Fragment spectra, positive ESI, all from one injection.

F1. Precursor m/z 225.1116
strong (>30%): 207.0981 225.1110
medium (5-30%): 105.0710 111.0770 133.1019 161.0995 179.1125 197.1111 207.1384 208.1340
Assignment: Tentative composition C12H17O4+. Observed at 212 s.

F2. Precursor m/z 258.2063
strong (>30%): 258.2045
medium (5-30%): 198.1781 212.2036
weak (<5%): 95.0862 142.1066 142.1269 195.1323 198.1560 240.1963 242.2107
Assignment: Tentative composition C14H28NO3+. Observed at 214 s.

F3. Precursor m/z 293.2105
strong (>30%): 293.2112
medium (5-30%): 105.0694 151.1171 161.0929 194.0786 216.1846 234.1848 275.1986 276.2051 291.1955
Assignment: Fragment formulas: 275.1986 C18H27O2+, 105.0694 C8H9+. Tentative composition C18H29O3+. Observed at 216 s.

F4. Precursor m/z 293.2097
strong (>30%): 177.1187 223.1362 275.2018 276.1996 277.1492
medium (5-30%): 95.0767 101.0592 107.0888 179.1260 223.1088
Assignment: Tentative composition C18H29O3+. Observed at 217 s.

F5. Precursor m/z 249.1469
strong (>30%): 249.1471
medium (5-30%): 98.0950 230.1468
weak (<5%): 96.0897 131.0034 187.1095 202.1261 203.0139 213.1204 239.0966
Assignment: Tentative composition C15H21O3+. A better scan would help confirm this. Observed at 217 s.

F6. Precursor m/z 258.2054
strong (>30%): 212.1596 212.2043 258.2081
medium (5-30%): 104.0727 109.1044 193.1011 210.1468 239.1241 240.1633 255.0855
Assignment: Tentative composition C14H28NO3+. Some main peaks are unassigned, so the spectrum may be mixed. Observed at 220 s.

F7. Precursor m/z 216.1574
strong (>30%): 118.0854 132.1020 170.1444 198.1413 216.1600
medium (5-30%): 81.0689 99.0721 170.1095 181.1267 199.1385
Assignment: Composition C11H22NO3+; not identified further. A better scan would help confirm this. Observed at 221 s.

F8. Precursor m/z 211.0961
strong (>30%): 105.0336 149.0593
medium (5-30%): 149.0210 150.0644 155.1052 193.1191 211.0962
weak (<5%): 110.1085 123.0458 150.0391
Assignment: [M+H]+ of C11H14O4, probably 2-(2-Hydroxyethoxy)ethyl benzoate, O=C(OCCOCCO)c1ccccc1. Class: Benzene and substituted derivatives. A better scan would help confirm this. Estimated probability 0.76. Observed at 223 s.
Structure candidates for C11H14O4 [M+H]+, most likely first: 0.76 2-(2-Hydroxyethoxy)ethyl benzoate, O=C(OCCOCCO)c1ccccc1; 0.24 other

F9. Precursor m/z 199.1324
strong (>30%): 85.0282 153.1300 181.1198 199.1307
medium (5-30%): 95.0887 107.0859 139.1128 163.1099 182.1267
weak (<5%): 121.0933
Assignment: Composition C11H19O3+; not identified further. A better scan would help confirm this. Observed at 224 s.

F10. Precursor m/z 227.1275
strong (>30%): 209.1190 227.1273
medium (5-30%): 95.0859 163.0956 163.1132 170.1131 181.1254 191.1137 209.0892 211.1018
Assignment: Fragment formulas: 209.1190 C12H17O3+, 163.1132 C11H15O+, 163.0956 C7H15O4+, 95.0859 C7H11+. Tentative composition C12H19O4+. Observed at 224 s.

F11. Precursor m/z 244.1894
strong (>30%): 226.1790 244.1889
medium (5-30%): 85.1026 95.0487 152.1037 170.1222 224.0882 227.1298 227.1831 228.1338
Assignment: Likely formula C13H25NO3 ([M+H]+, ion C13H26NO3+). Estimated probability 0.71. Observed at 225 s.

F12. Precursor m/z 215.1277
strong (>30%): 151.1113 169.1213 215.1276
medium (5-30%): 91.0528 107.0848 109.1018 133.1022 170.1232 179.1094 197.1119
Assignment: Likely formula C11H18O4 ([M+H]+, ion C11H19O4+). A better scan would help confirm this. Estimated probability 0.90. Observed at 226 s.

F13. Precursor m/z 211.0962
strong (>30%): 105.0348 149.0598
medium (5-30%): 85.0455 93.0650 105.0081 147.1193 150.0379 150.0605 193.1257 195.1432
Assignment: Likely formula C11H14O4 ([M+H]+, ion C11H15O4+). A better scan would help confirm this. Estimated probability 0.82. Observed at 227 s.
Structure candidates for C11H14O4 [M+H]+, most likely first: 0.22 2-(2-Hydroxyethoxy)ethyl benzoate, O=C(OCCOCCO)c1ccccc1; 0.04 2-(methoxymethoxy)ethyl benzoate, COCOCCOC(=O)c1ccccc1; 0.74 other

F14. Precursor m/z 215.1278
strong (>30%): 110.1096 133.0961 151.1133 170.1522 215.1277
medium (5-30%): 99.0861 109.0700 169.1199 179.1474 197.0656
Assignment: Tentative composition C11H19O4+. Observed at 228 s.

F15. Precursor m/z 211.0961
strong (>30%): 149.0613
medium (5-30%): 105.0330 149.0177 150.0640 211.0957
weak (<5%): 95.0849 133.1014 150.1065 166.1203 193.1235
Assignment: [M+H]+ of C11H14O4, probably 2-(2-Hydroxyethoxy)ethyl benzoate, O=C(OCCOCCO)c1ccccc1. Class: Benzene and substituted derivatives. A better scan would help confirm this. Estimated probability 0.76. Observed at 230 s.
Structure candidates for C11H14O4 [M+H]+, most likely first: 0.76 2-(2-Hydroxyethoxy)ethyl benzoate, O=C(OCCOCCO)c1ccccc1; 0.24 other

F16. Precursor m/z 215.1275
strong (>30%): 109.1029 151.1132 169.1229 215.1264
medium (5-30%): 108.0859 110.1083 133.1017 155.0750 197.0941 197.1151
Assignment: Fragment formulas: 197.1151 C11H17O3+, 169.1229 C10H17O2+, 151.1132 C10H15O+, 133.1017 C10H13+, 109.1029 C8H13+. Likely formula C11H18O4 ([M+H]+, ion C11H19O4+). Estimated probability 0.81. Observed at 231 s.

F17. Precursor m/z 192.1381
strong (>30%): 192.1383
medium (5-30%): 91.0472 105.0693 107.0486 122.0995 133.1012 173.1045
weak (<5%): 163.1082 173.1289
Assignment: Tentative composition C12H18NO+. Observed at 231 s.

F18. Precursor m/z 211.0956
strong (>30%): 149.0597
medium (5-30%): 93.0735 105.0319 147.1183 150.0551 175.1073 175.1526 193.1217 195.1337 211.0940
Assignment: Likely formula C11H14O4 ([M+H]+, ion C11H15O4+). A better scan would help confirm this. Estimated probability 0.82. Observed at 231 s.
Structure candidates for C11H14O4 [M+H]+, most likely first: 0.22 2-(2-Hydroxyethoxy)ethyl benzoate, O=C(OCCOCCO)c1ccccc1; 0.04 2-(methoxymethoxy)ethyl benzoate, COCOCCOC(=O)c1ccccc1; 0.74 other

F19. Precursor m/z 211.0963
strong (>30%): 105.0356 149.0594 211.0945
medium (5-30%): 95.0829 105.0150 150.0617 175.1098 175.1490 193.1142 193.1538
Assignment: Tentatively 2-(2-Hydroxyethoxy)ethyl benzoate, O=C(OCCOCCO)c1ccccc1 (C11H14O4, [M+H]+). Estimated probability 0.51. Observed at 233 s.
Structure candidates for C11H14O4 [M+H]+, most likely first: 0.51 2-(2-Hydroxyethoxy)ethyl benzoate, O=C(OCCOCCO)c1ccccc1; 0.49 other

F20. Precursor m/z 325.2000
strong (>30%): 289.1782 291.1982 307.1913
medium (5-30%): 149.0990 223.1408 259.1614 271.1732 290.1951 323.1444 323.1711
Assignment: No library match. No confident formula. Neutral losses: H2O to 307.1913, 2 H2O to 289.1782. Observed at 233 s.

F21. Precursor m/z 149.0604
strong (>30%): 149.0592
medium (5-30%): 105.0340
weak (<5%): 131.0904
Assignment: Composition C9H9O2+; not identified further. A better scan would help confirm this. Estimated probability 0.92. Observed at 238 s.
Structure candidates, most likely first: 0.19 Cinnamic acid, O=C(O)C=Cc1ccccc1 as [M+H]+; 0.07 Vinyl benzoate, C=COC(=O)c1ccccc1 as [M+H]+; 0.04 2-Hydroxyethyl benzoate, O=C(OCCO)c1ccccc1 as [M+H-H2O]+; 0.03 2-phenyl-1,3-dioxolan-2-ol, OC1(c2ccccc2)OCCO1 as [M+H-H2O]+; 0.67 other

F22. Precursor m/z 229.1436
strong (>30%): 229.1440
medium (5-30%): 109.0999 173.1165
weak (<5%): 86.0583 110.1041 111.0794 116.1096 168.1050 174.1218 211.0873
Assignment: Tentative composition C12H21O4+. A better scan would help confirm this. Estimated probability 0.79. Observed at 238 s.

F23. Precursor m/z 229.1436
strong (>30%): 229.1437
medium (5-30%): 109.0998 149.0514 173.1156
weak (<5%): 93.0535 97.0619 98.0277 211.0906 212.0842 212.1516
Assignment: Tentative composition C12H21O4+. A better scan would help confirm this. Observed at 238 s.

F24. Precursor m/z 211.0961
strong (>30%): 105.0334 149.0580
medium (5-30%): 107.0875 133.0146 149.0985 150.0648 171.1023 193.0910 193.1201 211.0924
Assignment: Likely formula C11H14O4 ([M+H]+, ion C11H15O4+). Estimated probability 0.71. Observed at 241 s.
Structure candidates for C11H14O4 [M+H]+, most likely first: 0.19 2-(2-Hydroxyethoxy)ethyl benzoate, O=C(OCCOCCO)c1ccccc1; 0.81 other

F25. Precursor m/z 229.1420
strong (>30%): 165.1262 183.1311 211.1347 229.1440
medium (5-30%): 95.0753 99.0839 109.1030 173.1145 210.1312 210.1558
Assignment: Tentative composition C12H21O4+. Observed at 242 s.

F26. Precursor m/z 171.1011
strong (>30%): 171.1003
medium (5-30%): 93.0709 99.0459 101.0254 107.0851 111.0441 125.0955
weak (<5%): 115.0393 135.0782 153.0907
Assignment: Likely formula C9H14O3 ([M+H]+, ion C9H15O3+). Estimated probability 0.95. Observed at 243 s.

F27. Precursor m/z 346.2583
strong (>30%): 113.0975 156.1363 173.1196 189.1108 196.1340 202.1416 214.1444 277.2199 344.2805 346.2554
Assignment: Composition C18H36NO5+; not identified further. A better scan would help confirm this. Some main peaks are unassigned, so the spectrum may be mixed. Observed at 247 s.

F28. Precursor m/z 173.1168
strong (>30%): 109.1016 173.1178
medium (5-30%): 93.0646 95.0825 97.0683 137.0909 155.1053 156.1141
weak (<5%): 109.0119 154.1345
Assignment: Likely formula C9H16O3 ([M+H]+, ion C9H17O3+). A better scan would help confirm this. Estimated probability 0.88. Observed at 249 s.

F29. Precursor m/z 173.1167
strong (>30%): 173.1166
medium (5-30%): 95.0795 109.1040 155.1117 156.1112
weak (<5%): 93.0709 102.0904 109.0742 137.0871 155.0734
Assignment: Composition C9H17O3+; not identified further. A better scan would help confirm this. Observed at 250 s.

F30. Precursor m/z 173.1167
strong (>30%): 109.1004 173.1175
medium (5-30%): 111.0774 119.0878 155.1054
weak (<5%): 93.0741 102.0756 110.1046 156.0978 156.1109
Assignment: Likely formula C9H16O3 ([M+H]+, ion C9H17O3+). A better scan would help confirm this. Estimated probability 0.88. Observed at 251 s.

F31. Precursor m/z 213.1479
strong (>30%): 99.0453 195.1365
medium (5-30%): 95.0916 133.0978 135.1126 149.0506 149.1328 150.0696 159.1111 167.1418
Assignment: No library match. Ranked ion formulas (unconfirmed): C12H21O3+ 0.92. Assuming C12H21O3+: fragments: 195.1365 C12H19O2+, 149.1328 C11H17+, 99.0453 C5H7O2+. Neutral losses: H2O to 195.1365, CH2O2 to 167.1418, CH2O2 + H2O to 149.1328. Observed at 252 s.

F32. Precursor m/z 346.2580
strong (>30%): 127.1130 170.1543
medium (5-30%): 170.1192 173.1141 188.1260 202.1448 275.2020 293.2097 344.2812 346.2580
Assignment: Fragment formulas: 293.2097 C18H29O3+, 170.1543 C10H20NO+, 127.1130 C8H15O+. Tentative composition C18H36NO5+. Estimated probability 0.73. Observed at 253 s.

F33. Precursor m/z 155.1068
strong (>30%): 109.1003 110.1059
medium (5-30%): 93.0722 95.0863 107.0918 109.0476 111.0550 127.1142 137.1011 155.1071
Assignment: Likely formula C9H14O2 ([M+H]+, ion C9H15O2+). A better scan would help confirm this. Estimated probability 0.84. Observed at 253 s.

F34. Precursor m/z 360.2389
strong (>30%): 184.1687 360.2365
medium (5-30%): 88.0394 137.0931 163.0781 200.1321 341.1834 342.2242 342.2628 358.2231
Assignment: Tentative composition C18H34NO6+. The call may need more than this one scan. Observed at 259 s.

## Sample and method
Species: Homo sapiens
MS platform: maXis
Study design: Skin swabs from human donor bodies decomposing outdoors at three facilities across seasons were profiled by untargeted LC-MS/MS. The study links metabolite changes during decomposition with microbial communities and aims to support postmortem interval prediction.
Clinical group: deceased
Material: skin swab
Treatment: decomposition of donor body outdoors
Extract: 80% methanol
Method: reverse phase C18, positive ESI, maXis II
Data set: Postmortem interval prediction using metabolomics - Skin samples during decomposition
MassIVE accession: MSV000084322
